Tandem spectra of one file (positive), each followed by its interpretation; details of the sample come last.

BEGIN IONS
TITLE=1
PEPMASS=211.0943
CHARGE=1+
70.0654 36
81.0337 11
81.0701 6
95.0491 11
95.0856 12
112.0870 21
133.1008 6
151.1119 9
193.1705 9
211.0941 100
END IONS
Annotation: Small ions: 112.0870 C5H10N3+, 95.0856 C7H11+, 81.0701 C6H9+, 70.0654 C4H8N+. Possible markers: 70.0654 (proline immonium). Ranked ion formulas (unconfirmed): C7H11N6O2+, score 0.09. It comes off at 3.3 min.

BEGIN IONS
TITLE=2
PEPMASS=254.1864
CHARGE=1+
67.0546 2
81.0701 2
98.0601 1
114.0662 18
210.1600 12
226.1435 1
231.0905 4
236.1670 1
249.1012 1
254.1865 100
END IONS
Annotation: Ion C13H24N3O2+, likely [M+H]+ of C13H23N3O2; structure open. A better scan would help confirm this. It comes off at 3.3 min.
Annotated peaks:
  67.0546 C5H7+
  81.0701 C6H9+
  98.0601 C5H8NO+
  114.0662 C4H8N3O+
  210.1600 C11H20N3O+
  254.1865 C13H24N3O2+ (precursor)

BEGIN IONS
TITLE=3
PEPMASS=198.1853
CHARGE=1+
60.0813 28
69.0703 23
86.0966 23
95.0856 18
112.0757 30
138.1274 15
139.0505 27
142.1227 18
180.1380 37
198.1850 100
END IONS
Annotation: Ion C12H24NO+, likely [M+H]+ of C12H23NO; structure open. It comes off at 3.3 min.
Annotated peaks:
  60.0813 C3H10N+
  69.0703 C5H9+
  86.0966 C5H12N+
  95.0856 C7H11+
  112.0757 C6H10NO+
  138.1274 C9H16N+
  142.1227 C8H16NO+
  198.1850 C12H24NO+ (precursor)

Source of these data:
Source given for the study: environmental samples
MS platform: Q Exactive
Study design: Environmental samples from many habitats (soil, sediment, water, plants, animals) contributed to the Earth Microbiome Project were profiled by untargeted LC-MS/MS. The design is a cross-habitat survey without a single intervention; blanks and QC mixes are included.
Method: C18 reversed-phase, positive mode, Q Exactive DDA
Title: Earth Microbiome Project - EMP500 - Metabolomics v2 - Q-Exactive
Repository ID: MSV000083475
